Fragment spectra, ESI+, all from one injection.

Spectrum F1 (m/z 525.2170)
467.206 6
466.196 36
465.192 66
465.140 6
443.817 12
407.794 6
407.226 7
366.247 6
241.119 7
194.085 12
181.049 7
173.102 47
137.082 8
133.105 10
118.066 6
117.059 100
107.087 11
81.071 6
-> Fragments with one fitting formula: 118.066 C8H8N+, 107.087 C8H11+, 81.071 C6H9+. No formula scored well. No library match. tR 4.1 min.

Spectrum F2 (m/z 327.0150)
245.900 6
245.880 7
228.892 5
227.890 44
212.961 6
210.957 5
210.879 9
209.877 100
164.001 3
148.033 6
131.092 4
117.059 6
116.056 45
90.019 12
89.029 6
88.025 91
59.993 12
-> Reads as inorganic or metal-containing ion. This scan alone may not settle the call. (p = 0.78). tR 4.2 min.

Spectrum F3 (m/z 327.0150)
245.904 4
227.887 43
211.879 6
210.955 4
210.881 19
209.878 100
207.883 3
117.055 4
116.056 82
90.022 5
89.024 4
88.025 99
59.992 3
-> Reads as inorganic or metal-containing ion. This scan alone may not settle the call. (p = 0.78). tR 4.2 min.

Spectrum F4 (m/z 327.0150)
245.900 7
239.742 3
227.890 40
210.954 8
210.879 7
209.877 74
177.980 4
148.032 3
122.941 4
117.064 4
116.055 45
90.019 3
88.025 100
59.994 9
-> Reads as inorganic or metal-containing ion. This scan alone may not settle the call. (p = 0.78). tR 4.2 min.

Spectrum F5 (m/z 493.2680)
278.123 4 C15H20NO2S+
209.122 4
173.103 7
137.089 4
136.089 15
135.084 100 C6H15OS+
117.073 3
108.053 5
107.052 45 C4H11OS+
-> Tentative composition C28H37N4O2S+. This scan alone may not settle the call. (p = 0.74). tR 4.2 min.

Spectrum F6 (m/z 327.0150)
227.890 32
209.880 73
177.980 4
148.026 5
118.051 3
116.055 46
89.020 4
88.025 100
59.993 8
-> Reads as inorganic or metal-containing ion. This scan alone may not settle the call. (p = 0.78). tR 4.2 min.

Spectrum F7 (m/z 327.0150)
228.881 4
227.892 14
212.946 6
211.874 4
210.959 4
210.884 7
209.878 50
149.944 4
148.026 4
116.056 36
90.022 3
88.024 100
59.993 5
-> Reads as inorganic or metal-containing ion. This scan alone may not settle the call. (p = 0.78). tR 4.2 min.

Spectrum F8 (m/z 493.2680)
209.123 7
173.099 11
161.100 5 C8H17OS+
147.082 3
136.091 6
135.085 100 C6H15OS+
108.057 4
107.052 54
95.053 6
77.048 3
-> Tentative composition C28H37N4O2S+. This scan alone may not settle the call. (p = 0.75). tR 4.2 min.

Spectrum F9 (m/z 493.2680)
402.309 4
345.787 5
340.063 4
293.185 4
211.112 4
173.066 4
147.086 7 C7H15OS+
146.068 4
136.124 5
136.090 37
135.115 7
135.084 100 C6H15OS+
108.053 7
107.051 38
106.083 4
89.069 5
78.042 6
63.055 4
-> Tentative composition C28H37N4O2S+. This scan alone may not settle the call. (p = 0.77). tR 4.3 min.

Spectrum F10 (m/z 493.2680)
351.127 5
326.100 5
241.043 4
233.018 5
209.187 6
194.026 7
173.101 5 C9H17OS+
162.991 5
161.110 4
148.089 4
135.086 100 C6H15OS+
117.069 6
115.057 14
108.055 4
107.052 30
95.056 4
91.053 9
81.072 6
-> Tentative composition C28H37N4O2S+. (p = 0.53). tR 4.3 min.

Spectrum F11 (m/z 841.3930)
841.390 100 C41H54N8NaO10+ precursor
783.380 3
783.339 2 C39H48N6NaO10+
782.368 4 C40H51N6NaO9+•
781.368 12 C39H50N8NaO8+
725.324 3
708.327 3
694.329 2
684.323 2
581.922 2
519.968 3
450.189 5
341.152 2
236.158 2 C18H20+•
200.130 2 C10H18NO3+
172.113 3 C12H14N+
107.091 2
105.040 2
-> Tentative composition C41H54N8NaO10+. (p = 0.55). tR 4.4 min.

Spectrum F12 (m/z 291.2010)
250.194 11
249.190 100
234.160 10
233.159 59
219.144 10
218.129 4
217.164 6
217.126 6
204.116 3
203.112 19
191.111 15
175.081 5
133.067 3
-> Neutral losses: C2H2O to 249.190. Tentative formulas, best first: C15H31O3S+, score 0.44. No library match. tR 4.9 min.

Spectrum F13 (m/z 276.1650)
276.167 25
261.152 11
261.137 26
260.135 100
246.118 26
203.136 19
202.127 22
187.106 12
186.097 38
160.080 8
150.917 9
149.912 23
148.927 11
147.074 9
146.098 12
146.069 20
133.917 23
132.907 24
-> No formula scored well. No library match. tR 4.9 min.

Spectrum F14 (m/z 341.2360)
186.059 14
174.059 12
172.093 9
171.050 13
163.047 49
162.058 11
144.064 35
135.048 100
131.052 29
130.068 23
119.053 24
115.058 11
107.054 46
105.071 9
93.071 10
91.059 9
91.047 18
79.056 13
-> Fragments with one fitting formula: 105.071 C8H9+, 93.071 C7H9+. No formula scored well. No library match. tR 4.9 min.

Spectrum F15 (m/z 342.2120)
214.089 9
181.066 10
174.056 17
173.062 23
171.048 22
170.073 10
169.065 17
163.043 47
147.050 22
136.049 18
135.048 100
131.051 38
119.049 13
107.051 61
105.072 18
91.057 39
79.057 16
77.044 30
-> Tentative composition C18H32NO3S+. This scan alone may not settle the call. tR 5.0 min.

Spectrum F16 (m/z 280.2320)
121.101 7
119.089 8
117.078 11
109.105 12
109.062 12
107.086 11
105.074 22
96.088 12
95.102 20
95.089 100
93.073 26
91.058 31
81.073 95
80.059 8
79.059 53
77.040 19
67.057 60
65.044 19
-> No formula scored well. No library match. tR 5.3 min.

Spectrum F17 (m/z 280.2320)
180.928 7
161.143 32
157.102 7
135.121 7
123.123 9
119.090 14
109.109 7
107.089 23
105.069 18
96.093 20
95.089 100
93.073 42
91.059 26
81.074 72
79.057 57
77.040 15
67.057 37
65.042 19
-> No formula scored well. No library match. tR 5.3 min.

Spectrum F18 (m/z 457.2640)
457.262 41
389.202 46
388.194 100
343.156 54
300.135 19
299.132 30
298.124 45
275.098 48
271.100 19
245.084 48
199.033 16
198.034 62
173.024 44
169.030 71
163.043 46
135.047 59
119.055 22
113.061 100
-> Neutral losses: C5H8 to 389.202. Fragments with one fitting formula: 113.061 C6H9O2+. No formula scored well. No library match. tR 5.9 min.

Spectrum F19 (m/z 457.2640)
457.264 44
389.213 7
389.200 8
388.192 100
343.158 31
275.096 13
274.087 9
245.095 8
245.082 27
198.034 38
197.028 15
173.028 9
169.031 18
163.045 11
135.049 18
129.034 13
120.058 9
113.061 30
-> Fragments with one fitting formula: 113.061 C6H9O2+. Tentative formulas, best first: C22H42NaO6S+, score 0.09. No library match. tR 5.9 min.

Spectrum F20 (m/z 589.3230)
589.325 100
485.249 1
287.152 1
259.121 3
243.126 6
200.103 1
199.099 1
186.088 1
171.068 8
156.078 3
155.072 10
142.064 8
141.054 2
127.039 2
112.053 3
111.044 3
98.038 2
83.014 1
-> Fragments with one fitting formula: 171.068 C9H7N4+, 155.072 C8H11O3+, 83.014 C4H3O2+. No formula scored well. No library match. tR 6.0 min.

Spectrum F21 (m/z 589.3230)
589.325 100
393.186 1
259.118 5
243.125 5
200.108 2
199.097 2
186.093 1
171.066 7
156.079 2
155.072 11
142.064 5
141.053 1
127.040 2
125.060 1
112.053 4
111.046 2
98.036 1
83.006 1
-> Fragments with one fitting formula: 155.072 C8H11O3+, 127.040 C6H7O3+. No formula scored well. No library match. tR 6.0 min.

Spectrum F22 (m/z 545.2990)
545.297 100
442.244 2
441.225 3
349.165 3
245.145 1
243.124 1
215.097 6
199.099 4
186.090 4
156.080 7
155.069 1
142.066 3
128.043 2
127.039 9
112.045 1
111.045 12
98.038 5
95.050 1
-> Fragments with one fitting formula: 142.066 C10H8N+, 111.045 C6H7O2+. No formula scored well. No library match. tR 6.0 min.

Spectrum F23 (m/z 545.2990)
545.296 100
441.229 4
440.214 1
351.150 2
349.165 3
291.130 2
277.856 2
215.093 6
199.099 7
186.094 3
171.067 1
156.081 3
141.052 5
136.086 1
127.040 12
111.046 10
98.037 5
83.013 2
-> Fragments with one fitting formula: 127.040 C6H7O3+, 83.013 C4H3O2+. No formula scored well. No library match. tR 6.0 min.

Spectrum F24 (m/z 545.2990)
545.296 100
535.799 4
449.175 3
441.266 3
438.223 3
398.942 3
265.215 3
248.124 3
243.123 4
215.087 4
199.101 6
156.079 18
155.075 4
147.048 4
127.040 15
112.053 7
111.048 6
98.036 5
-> Fragments with one fitting formula: 127.040 C6H7O3+. No formula scored well. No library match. tR 6.1 min.

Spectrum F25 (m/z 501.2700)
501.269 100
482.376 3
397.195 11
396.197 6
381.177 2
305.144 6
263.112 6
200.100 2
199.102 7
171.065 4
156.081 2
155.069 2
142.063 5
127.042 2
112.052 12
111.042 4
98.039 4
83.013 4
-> Fragments with one fitting formula: 83.013 C4H3O2+. No formula scored well. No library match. tR 6.1 min.

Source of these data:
Organism: Bacillus velezensis and Gaeumannomyces graminis
MS platform: Xevo G2 Q-Tof
Preparation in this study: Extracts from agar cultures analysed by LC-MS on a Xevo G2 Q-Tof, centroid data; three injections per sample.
Setting: co-culture zone, pathogen side
Treatment: co-culture with G. graminis
Data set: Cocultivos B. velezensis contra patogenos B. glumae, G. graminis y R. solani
